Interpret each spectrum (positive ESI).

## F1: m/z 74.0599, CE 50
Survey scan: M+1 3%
74.0600;100 "C3H8NO+ precursor"
61.2510;4
57.0334;45 "C3H5O+ (NH3 lost)"
56.0494;93 "C3H6N+ (H2O lost)"
51.3749;5
46.0651;9 "C2H8N+ (CO lost)"
Annotation?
C3H8NO+; most likely C3H7NO as [M+H]+. No structure assigned. Eluted at 1102 s.
Possible structures for C3H7NO [M+H]+ (probability): 0.39 Aminoacetone, CC(=O)CN | 0.09 Propanamide, CCC(N)=O | 0.03 2-aminoprop-2-en-1-ol, C=C(N)CO | 0.49 not listed

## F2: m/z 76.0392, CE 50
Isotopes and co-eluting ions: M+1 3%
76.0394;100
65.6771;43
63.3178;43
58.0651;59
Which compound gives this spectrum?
Ion formula C2H6NO2+; adduct and structure open. This scan alone may not settle the call. Eluted at 1102 s.

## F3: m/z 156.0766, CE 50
115.6286;11
110.0711;100 "C5H8N3+ (CH2O2 lost)"
63.0175;15
44.6938;11
44.3918;12
42.5743;10
Which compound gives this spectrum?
C6H10N3O2+; most likely C6H9N3O2 as [M+H]+. No structure assigned. This scan alone may not settle the call. Eluted at 1102 s.
Possible structures for C6H9N3O2 [M+H]+ (probability): 0.32 2-(2-amino-1H-imidazol-5-yl)propanoic acid, CC(C(=O)O)c1cnc(N)[nH]1 | 0.11 histidine, NC(Cc1c[nH]cn1)C(=O)O | 0.57 not listed

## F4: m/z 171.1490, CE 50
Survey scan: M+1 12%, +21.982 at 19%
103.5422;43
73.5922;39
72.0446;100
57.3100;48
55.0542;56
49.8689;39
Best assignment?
C9H19N2O+; most likely C9H18N2O as [M+H]+. No structure assigned. Some main peaks are unassigned, so the spectrum may be mixed. Eluted at 1102 s.

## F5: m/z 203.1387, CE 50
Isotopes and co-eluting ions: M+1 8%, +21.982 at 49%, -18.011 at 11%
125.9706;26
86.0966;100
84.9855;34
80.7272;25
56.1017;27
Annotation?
Tentative composition C9H19N2O3+. Some main peaks are unassigned, so the spectrum may be mixed. Eluted at 1103 s.

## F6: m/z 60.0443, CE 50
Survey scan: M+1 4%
60.0443;100 "C2H6NO+ precursor"
43.2136;1
43.0177;35 "C2H3O+ (NH3 lost)"
42.0337;9 "C2H4N+ (H2O lost)"
Best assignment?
Ion formula C2H6NO+; adduct and structure open. May be an in-source fragment. Eluted at 1103 s.

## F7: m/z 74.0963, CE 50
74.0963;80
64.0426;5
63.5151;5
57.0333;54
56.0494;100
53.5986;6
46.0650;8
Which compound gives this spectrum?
Tentative composition C4H12N+. The spectrum may be mixed. Eluted at 1103 s.

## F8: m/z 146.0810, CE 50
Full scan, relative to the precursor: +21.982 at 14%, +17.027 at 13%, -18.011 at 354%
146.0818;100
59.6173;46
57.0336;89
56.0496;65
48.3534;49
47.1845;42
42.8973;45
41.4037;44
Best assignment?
Ion formula C6H12NO3+; adduct and structure open. Eluted at 1103 s.

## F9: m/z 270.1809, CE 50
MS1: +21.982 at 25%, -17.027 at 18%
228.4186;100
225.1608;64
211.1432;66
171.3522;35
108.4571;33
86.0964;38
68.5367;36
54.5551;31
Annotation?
Tentative composition C13H24N3O3+. This scan alone may not settle the call. Some main peaks are unassigned, so the spectrum may be mixed. Eluted at 1103 s.

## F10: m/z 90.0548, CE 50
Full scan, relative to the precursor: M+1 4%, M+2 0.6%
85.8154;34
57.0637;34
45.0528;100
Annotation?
Ion formula C3H8NO2+; adduct and structure open. This scan alone may not settle the call. Some main peaks are unassigned, so the spectrum may be mixed. Eluted at 1103 s.

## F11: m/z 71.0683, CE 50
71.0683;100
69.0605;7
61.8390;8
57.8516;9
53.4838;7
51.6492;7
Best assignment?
Tentative composition C4H8N+. What was isolated is the M+1 isotope of that ion. Eluted at 1103 s.

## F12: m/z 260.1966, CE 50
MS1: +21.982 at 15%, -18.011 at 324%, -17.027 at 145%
228.4030;42
132.6871;16
86.0964;22 "C5H12N+"
84.0806;100 "C5H10N+"
83.9906;19
Which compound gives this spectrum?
Tentatively H-Lys-Leu-OH, CC(C)CC(NC(=O)C(N)CCCCN)C(=O)O or a related isomer (C12H25N3O3, [M+H]+). Eluted at 1103 s.
Possible structures for C12H25N3O3 [M+H]+ (probability): 0.10 H-Lys-Leu-OH, CC(C)CC(NC(=O)C(N)CCCCN)C(=O)O | 0.90 not listed

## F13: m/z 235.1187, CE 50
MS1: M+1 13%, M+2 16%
235.1178;74 "C11H15N4O2+ precursor"
166.0602;15 "C7H8N3O2+ (C4H7N lost)"
110.0712;100 "C5H8N3+ histidine immonium"
82.0525;15
70.0650;42 "C4H8N+ pyrrolinium (proline/pyrrolidine immonium)"
68.0787;12
56.9562;12
Identity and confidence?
Likely Cyclo(his-pro), O=C1C(Cc2cnc[nH]2)N=C(O)C2CCCN12 (C11H14N4O2, [M+H]+). Eluted at 1104 s.
Possible structures for C11H14N4O2 [M+H]+ (probability): 0.84 Cyclo(his-pro), O=C1C(Cc2cnc[nH]2)N=C(O)C2CCCN12 | 0.16 not listed

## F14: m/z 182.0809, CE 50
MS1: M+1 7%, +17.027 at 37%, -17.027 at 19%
136.0757;100 "C8H10NO+ tyrosine immonium"
134.8605;42
132.0820;39
123.0444;72 "C7H7O2+ (C2H5NO lost)"
119.0494;88 "C8H7O+ (CH5NO2 lost)"
95.0495;45 "C6H7O+ (C3H5NO2 lost)"
91.0540;53 "C7H7+ benzyl/tropylium"
87.0990;34
81.0938;42
72.0234;37
Annotation?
Likely Tyrosine, NC(Cc1ccc(O)cc1)C(=O)O (C9H11NO3, [M+H]+). Class: Carboxylic acids and derivatives. Eluted at 1104 s.
Possible structures for C9H11NO3 [M+H]+ (probability): 0.88 Tyrosine, NC(Cc1ccc(O)cc1)C(=O)O | 0.12 not listed

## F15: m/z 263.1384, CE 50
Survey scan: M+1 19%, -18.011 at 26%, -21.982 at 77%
228.4283;8
70.0650;100 "C4H8N+"
59.4156;4
What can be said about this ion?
C14H19N2O3+; most likely C14H18N2O3 as [M+H]+. No structure assigned. This scan alone may not settle the call. Eluted at 1105 s.
Possible structures for C14H18N2O3 [M+H]+ (probability): 0.29 Prolylyphenylalanine, O=C(O)C(Cc1ccccc1)NC(=O)C1CCCN1 | 0.71 not listed

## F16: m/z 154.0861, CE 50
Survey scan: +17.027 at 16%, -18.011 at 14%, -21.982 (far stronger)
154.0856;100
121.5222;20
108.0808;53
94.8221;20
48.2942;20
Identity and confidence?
Ion formula C8H12NO2+; adduct and structure open. This scan alone may not settle the call. Eluted at 1105 s.

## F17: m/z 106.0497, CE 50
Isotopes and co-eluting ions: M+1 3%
106.0494;5 "C3H8NO3+ precursor"
88.0392;8 "C3H6NO2+ (H2O lost)"
63.0067;4
60.0443;100 "C2H6NO+ (CH2O2 lost)"
47.9903;3
42.0338;11 "C2H4N+ (CH2O2 + H2O lost)"
Identity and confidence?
Likely SERINE, NC(CO)C(=O)O (C3H7NO3, [M+H]+). Class: Carboxylic acids and derivatives. Eluted at 1106 s.
Possible structures for C3H7NO3 [M+H]+ (probability): 0.72 SERINE, NC(CO)C(=O)O | 0.28 not listed

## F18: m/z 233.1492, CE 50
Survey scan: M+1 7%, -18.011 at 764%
228.4096;65
133.6195;23
96.6976;19
86.0963;72 "C5H12N+"
74.0600;100 "C3H8NO+"
68.1010;22
66.6490;24
Best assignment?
C10H21N2O4+; most likely C10H20N2O4 as [M+H]+. No structure assigned. Class: Carboxylic acids and derivatives. Eluted at 1106 s.

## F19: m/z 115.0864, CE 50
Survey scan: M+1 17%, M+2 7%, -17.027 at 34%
115.0868;10 "C5H11N2O+ precursor"
70.0650;100 "C4H8N+ (CH3NO lost)"
47.0352;3
Identity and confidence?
C5H11N2O+; most likely C5H10N2O as [M+H]+. No structure assigned. This scan alone may not settle the call. Eluted at 1106 s.
Possible structures for C5H10N2O [M+H]+ (probability): 0.29 prolinamide, NC(=O)C1CCCN1 | 0.03 3-aminopiperidin-2-one, NC1CCCNC1=O | 0.68 not listed

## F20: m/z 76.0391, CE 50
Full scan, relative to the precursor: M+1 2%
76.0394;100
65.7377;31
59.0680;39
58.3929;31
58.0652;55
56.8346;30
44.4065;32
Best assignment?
Tentative composition C2H6NO2+. Some main peaks are unassigned, so the spectrum may be mixed. Eluted at 1107 s.

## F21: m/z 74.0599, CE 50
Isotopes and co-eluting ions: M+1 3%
74.0599;100 "C3H8NO+ precursor"
68.1920;4
59.2324;5
57.0334;41 "C3H5O+ (NH3 lost)"
56.0494;78 "C3H6N+ (H2O lost)"
46.0651;12 "C2H8N+ (CO lost)"
44.3072;6
What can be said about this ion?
C3H8NO+; most likely C3H7NO as [M+H]+. No structure assigned. Eluted at 1107 s.
Possible structures for C3H7NO [M+H]+ (probability): 0.39 Aminoacetone, CC(=O)CN | 0.09 Propanamide, CCC(N)=O | 0.03 2-aminoprop-2-en-1-ol, C=C(N)CO | 0.49 not listed

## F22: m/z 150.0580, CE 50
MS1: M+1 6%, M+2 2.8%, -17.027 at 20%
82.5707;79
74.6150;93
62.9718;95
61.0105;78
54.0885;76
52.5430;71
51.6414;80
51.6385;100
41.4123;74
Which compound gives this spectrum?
Ion formula C5H12NO2S+; adduct and structure open. This scan alone may not settle the call. Some main peaks are unassigned, so the spectrum may be mixed. Eluted at 1107 s.

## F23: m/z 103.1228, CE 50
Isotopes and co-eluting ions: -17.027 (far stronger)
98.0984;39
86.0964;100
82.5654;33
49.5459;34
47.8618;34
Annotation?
Ion formula C5H15N2+; adduct and structure open. This scan alone may not settle the call. Eluted at 1107 s.

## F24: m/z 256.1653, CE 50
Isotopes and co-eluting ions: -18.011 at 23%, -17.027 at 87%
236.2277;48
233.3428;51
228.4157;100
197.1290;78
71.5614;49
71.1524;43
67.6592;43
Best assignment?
Tentative composition C12H22N3O3+. This scan alone may not settle the call. Some main peaks are unassigned, so the spectrum may be mixed. Eluted at 1107 s.

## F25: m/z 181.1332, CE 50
153.1368;28
70.0651;100 "C4H8N+"
Which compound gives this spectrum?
Ion formula C10H17N2O+; adduct and structure open. Eluted at 1107 s.

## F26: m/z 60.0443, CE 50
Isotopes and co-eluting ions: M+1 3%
60.0443;100 "C2H6NO+ precursor"
55.8478;1
43.0178;43 "C2H3O+ (NH3 lost)"
42.0337;12 "C2H4N+ (H2O lost)"
Annotation?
Ion formula C2H6NO+; adduct and structure open. May be an in-source fragment. Eluted at 1108 s.

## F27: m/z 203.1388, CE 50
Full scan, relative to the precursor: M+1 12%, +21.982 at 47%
114.7319;35
111.3326;30
86.0963;100 "C5H12N+"
Best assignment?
C9H19N2O3+; most likely C9H18N2O3 as [M+H]+. No structure assigned. This scan alone may not settle the call. Eluted at 1108 s.
Possible structures for C9H18N2O3 [M+H]+ (probability): 0.48 Ala-Leu, CC(C)CC(NC(=O)C(C)N)C(=O)O | 0.09 Ala-Ile, CCC(C)C(NC(=O)C(C)N)C(=O)O | 0.43 not listed

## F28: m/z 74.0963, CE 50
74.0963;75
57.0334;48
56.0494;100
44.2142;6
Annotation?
Ion formula C4H12N+; adduct and structure open. The spectrum may be mixed. Eluted at 1108 s.

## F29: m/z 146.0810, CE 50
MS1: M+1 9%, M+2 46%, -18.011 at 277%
146.0811;88 "C6H12NO3+ precursor"
128.0502;48
100.0216;92
84.0807;51 "C5H10N+ (CH2O3 lost)"
58.9949;55
57.0335;100 "C3H5O+ (C3H7NO2 lost)"
44.0493;52 "C2H6N+"
What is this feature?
Ion formula C6H12NO3+; adduct and structure open. This scan alone may not settle the call. Eluted at 1108 s.
Possible structures for C6H11NO3 [M+H]+ (probability): 0.14 O=C(O)C1CCC(O)CN1 | 0.06 O=C(O)C1CC(O)CCN1 | 0.80 not listed

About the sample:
Organism: Escherichia coli
Mass spectrometer: Thermo Orbitrap Exploris 240
Sample metadata: strain: clinical isolate; material: culture supernatant; dose: 4x MIC; time: 0 h
Dataset: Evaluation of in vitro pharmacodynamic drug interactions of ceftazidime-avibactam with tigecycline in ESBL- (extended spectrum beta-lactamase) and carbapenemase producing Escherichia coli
